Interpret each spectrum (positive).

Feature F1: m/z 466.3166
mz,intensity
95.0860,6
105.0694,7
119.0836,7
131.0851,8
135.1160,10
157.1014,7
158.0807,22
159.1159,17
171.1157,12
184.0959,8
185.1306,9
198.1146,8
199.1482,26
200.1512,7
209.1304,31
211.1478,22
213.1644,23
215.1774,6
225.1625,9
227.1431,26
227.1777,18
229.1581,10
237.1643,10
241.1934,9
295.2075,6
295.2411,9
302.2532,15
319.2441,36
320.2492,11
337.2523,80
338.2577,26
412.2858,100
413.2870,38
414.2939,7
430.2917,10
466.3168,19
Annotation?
Likely glycocholic acid, CC(CCC(=O)NCC(=O)O)C1CCC2C3C(O)CC4CC(O)CCC4(C)C3CC(O)C12C (C26H43NO6, [M+H]+). (p = 0.88). RT = 316 s.
Peak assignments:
95.0860 C7H11+
105.0694 C8H9+
131.0851 C10H11+
157.1014 C12H13+
158.0807 C7H12NO3+
199.1482 C15H19+
211.1478 C16H19+
213.1644 C16H21+
227.1431 C16H19O+
237.1643 C18H21+
337.2523 C24H33O+ loss of C2H11NO5
412.2858 C26H38NO3+ loss of 3 H2O
466.3168 precursor
Structure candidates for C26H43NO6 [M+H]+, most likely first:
0.88 glycocholic acid, CC(CCC(=O)NCC(=O)O)C1CCC2C3C(O)CC4CC(O)CCC4(C)C3CC(O)C12C
0.12 other

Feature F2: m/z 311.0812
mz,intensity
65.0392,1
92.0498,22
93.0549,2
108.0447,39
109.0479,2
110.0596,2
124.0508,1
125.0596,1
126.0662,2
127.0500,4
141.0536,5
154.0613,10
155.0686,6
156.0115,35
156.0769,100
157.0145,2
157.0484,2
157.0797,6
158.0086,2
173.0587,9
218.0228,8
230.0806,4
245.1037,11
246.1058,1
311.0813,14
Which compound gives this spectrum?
Likely Sulfadimethoxine, COc1cc(NS(=O)(=O)c2ccc(N)cc2)nc(OC)n1 (C12H14N4O4S, [M+H]+). (p = 0.79). RT = 263 s.
Peak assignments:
92.0498 C6H6N+
108.0447 C6H6NO+
154.0613 C6H8N3O2+ loss of C6H7NO2S
156.0115 C6H6NO2S+ loss of C6H9N3O2
156.0769 C6H10N3O2+ loss of C6H5NO2S
218.0228 C6H8N3O4S+ loss of C6H7N
245.1037 C12H13N4O2+ loss of H2O2S
311.0813 precursor
Structure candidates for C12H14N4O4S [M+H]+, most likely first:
0.79 Sulfadimethoxine, COc1cc(NS(=O)(=O)c2ccc(N)cc2)nc(OC)n1
0.09 sulphamoprine, COc1cc(OC)nc(NS(=O)(=O)c2ccc(N)cc2)n1
0.05 Sulfadoxine, COc1ncnc(NS(=O)(=O)c2ccc(N)cc2)c1OC
0.07 other

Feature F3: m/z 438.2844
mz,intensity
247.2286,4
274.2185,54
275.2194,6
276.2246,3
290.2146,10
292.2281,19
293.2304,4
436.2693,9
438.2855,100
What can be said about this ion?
Tentative composition C24H40NO6+. RT = 285 s

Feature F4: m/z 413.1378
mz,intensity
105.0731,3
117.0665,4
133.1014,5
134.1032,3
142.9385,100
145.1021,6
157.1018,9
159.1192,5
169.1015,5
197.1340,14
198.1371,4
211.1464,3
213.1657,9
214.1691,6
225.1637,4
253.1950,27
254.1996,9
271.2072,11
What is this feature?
Low-mass fragments fit 157.1018 C12H13+, 133.1014 C10H13+. No formula scored well. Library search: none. RT = 299 s

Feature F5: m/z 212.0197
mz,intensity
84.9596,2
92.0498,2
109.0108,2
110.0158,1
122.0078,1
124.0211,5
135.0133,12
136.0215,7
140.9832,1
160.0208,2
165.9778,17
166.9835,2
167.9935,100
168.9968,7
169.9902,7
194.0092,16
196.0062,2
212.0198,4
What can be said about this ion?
Likely 2-(1,3-benzothiazol-2-ylsulfanyl)ethanol, OCCSc1nc2ccccc2s1 (C9H9NOS2, [M+H]+). (p = 0.73). RT = 289 s.
Peak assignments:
124.0211 C6H6NS+ loss of C3H4OS
135.0133 C7H5NS+•
136.0215 C7H6NS+ loss of C2H4OS
165.9778 C7H4NS2+ loss of C2H6O
167.9935 C7H6NS2+ loss of C2H4O
194.0092 C9H8NS2+ loss of H2O
212.0198 precursor
Structure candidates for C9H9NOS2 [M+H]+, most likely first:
0.73 2-(1,3-benzothiazol-2-ylsulfanyl)ethanol, OCCSc1nc2ccccc2s1
0.03 1-(1,3-benzothiazol-2-ylsulfanyl)ethanol, CC(O)Sc1nc2ccccc2s1
0.03 2-(2,1-benzothiazol-3-ylsulfanyl)ethanol, OCCSc1snc2ccccc12
0.21 other

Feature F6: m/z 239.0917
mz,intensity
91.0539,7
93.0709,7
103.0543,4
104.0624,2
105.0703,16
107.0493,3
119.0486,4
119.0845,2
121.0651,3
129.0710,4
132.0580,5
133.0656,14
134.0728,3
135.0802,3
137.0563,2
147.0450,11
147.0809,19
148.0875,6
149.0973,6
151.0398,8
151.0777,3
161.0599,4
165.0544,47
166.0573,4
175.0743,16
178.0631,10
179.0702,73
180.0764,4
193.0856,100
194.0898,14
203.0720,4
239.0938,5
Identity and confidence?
Likely formula C12H14O5 ([M+H]+, ion C12H15O5+). (p = 0.78). RT = 229 s.
Peak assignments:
91.0539 C7H7+ loss of C5H8O5
93.0709 C7H9+ loss of C5H6O5
103.0543 C8H7+ loss of C4H8O5
105.0703 C8H9+ loss of C4H6O5
119.0486 C8H7O+ loss of C4H8O4
133.0656 C9H9O+ loss of C3H6O4
147.0450 C9H7O2+ loss of C3H8O3
147.0809 C10H11O+ loss of C2H4O4
149.0973 C10H13O+ loss of C2H2O4
151.0398 C8H7O3+ loss of C4H8O2
161.0599 C10H9O2+ loss of C2H6O3
165.0544 C9H9O3+ loss of C3H6O2
179.0702 C10H11O3+ loss of C2H4O2
193.0856 C11H13O3+ loss of CH2O2
239.0938 precursor
Structure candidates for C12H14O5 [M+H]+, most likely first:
0.34 3-carboxy-4-methyl-5-propylene-2-furanpropanoic acid, CC=Cc1oc(CCC(=O)O)c(C(=O)O)c1C
0.05 3,4-dimethyl-5-carboxyethyl-2-furanacrylic acid, Cc1c(C=CC(=O)O)oc(CCC(=O)O)c1C
0.61 other

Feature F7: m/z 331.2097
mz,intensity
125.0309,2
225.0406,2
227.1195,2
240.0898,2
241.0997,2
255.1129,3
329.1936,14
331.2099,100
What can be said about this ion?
Tentative formulas, best first: C21H31OS+ 0.25. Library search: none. RT = 258 s

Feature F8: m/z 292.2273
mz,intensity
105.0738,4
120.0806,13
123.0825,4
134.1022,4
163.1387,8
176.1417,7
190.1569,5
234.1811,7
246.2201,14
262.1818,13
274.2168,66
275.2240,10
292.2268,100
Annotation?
Likely formula C18H29NO2 ([M+H]+, ion C18H30NO2+). This scan alone may not settle the call. (p = 0.91). RT = 285 s.
Peak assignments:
120.0806 C8H10N+ loss of C10H20O2
274.2168 C18H28NO+ loss of H2O
275.2240 C18H29NO+•
292.2268 precursor

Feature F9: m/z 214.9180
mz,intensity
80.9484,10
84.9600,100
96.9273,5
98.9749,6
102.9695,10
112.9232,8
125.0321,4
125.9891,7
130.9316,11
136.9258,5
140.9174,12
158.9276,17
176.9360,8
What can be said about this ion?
Likely inorganic or metal-containing ion. (p = 0.80). RT = 13 s

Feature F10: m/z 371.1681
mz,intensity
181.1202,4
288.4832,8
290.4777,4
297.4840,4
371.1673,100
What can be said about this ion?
Tentative composition C16H28NaO8+. This scan alone may not settle the call. RT = 272 s

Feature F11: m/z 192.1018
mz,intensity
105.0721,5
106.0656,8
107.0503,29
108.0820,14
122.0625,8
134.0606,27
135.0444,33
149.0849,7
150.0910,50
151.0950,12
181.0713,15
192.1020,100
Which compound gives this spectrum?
Neutral losses: C2H2O to 150.0910. Low-mass fragments fit 106.0656 C7H8N+. No formula scored well. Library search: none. RT = 168 s

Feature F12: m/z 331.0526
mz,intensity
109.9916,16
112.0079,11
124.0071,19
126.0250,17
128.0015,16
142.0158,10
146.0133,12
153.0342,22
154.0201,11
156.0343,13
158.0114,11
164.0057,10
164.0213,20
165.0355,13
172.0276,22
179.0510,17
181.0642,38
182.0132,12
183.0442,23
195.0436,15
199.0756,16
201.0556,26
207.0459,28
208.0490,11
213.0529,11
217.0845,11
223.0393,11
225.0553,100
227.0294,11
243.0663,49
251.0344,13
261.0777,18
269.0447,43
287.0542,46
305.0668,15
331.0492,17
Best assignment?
Reads as calcium adduct ion (CaC12H19O6S+). This scan alone may not settle the call. (p = 0.71). RT = 18 s

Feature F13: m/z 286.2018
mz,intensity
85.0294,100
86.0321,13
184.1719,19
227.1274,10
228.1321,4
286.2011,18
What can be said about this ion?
Ion formula C15H28NO4+; adduct and structure open. Likely class: Fatty Acyls. This scan alone may not settle the call. (p = 0.97). RT = 251 s.
Peak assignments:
85.0294 C4H5O2+
227.1274 C12H19O4+ loss of C3H9N
286.2011 precursor

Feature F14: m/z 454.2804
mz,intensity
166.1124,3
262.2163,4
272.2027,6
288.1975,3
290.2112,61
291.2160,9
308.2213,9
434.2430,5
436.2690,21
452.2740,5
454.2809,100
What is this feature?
Likely formula C24H39NO7 ([M+H]+, ion C24H40NO7+). (p = 0.86). RT = 269 s.
Peak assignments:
262.2163 C17H28NO+ loss of C7H12O6
290.2112 C18H28NO2+ loss of C6H12O5
436.2690 C24H38NO6+ loss of H2O

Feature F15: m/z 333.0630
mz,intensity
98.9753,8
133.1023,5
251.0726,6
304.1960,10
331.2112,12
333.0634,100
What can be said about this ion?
Ion formula C12H14N4NaO4S+; adduct and structure open. This ion alone may not settle the call. RT = 263 s

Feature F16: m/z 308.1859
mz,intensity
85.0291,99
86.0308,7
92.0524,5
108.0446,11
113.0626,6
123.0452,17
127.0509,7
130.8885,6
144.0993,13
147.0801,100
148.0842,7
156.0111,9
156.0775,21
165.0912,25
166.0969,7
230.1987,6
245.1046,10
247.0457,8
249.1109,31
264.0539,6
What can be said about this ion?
Tentative composition C17H26NO4+. The call may need more than this one scan. (p = 0.74). RT = 267 s.
Peak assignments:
85.0291 C4H5O2+
108.0446 C6H6NO+
123.0452 C7H7O2+ loss of C10H19NO2
147.0801 C10H11O+ loss of C7H15NO3
165.0912 C10H13O2+ loss of C7H13NO2
Structure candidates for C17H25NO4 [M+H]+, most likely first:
0.42 5-(decanoylamino)-2-hydroxybenzoic acid, CCCCCCCCCC(=O)Nc1ccc(O)c(C(=O)O)c1
0.58 other

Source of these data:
Sample origin: Homo sapiens
Acquired on: maXis
Preparation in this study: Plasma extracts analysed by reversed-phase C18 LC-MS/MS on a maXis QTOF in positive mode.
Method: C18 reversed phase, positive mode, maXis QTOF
Material: blood plasma
Project: ONR - Human-Plasma - QTOF
